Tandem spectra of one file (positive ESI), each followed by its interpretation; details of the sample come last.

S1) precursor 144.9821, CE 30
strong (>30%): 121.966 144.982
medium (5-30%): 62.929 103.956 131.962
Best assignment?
Reads as inorganic or metal-containing ion. Eluted at 403 s.

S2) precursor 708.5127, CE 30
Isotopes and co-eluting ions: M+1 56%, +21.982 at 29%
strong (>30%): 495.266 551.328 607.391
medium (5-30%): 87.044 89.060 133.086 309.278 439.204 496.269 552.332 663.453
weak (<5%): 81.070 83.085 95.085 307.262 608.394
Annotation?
Low-mass fragments fit 133.086 C6H13O3+, 89.060 C4H9O2+, 87.044 C4H7O2+. Possible markers: 89.060 (polyethylene glycol unit). No formula scored well. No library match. Eluted at 401 s.

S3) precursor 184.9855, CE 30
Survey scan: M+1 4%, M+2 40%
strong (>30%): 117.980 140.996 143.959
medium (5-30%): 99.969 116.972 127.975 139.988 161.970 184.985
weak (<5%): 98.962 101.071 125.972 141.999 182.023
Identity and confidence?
Reads as inorganic or metal-containing ion. Eluted at 402 s.

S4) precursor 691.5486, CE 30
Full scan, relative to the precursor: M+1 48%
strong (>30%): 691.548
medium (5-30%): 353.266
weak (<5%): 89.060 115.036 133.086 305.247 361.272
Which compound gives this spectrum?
Ion C40H76NaO7+, likely [M+Na]+ of C40H76O7; structure open. This ion alone may not settle the call. Eluted at 405 s.
Fragment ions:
115.036: C3H8NaO3+
305.247: C20H33O2+
353.266: C19H38NaO4+
361.272: C21H38NaO3+
691.548: C40H76NaO7+ precursor

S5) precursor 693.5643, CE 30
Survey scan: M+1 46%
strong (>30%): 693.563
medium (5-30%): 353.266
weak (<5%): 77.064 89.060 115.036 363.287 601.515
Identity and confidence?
Tentative composition C40H78NaO7+. Eluted at 403 s.
Fragment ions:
115.036: C3H8NaO3+
353.266: C19H38NaO4+
363.287: C21H40NaO3+
601.515: C37H70NaO4+ loss of C3H8O3
693.563: C40H78NaO7+ precursor

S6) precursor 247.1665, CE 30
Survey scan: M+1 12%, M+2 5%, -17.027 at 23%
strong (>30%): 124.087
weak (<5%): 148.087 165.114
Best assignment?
Tentative composition C12H19N6+. Eluted at 402 s.
Fragment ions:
124.087: C6H10N3+ loss of C6H9N3

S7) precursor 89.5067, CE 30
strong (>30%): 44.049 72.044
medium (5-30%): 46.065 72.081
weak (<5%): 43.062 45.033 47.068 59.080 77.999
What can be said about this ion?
No formula scored well. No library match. The spectrum may be mixed. Eluted at 405 s.

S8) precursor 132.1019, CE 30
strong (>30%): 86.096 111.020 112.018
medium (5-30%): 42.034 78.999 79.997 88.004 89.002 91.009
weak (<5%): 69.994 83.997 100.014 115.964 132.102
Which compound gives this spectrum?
Composition C6H14NO2+; not identified further. Some main peaks are unassigned, so the spectrum may be mixed. The spectrum may be mixed. Eluted at 402 s.

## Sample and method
Sample origin: Lacticaseibacillus casei
Mass spectrometer: Thermo Orbitrap Exploris 120
Sample: material: bacterial cells; treatment: hydrogen peroxide oxidative stress; method: positive ion mode, reversed phase; genotype: wild type; medium: MRS; time: 2 hours; dose: 1.5 mM
Project: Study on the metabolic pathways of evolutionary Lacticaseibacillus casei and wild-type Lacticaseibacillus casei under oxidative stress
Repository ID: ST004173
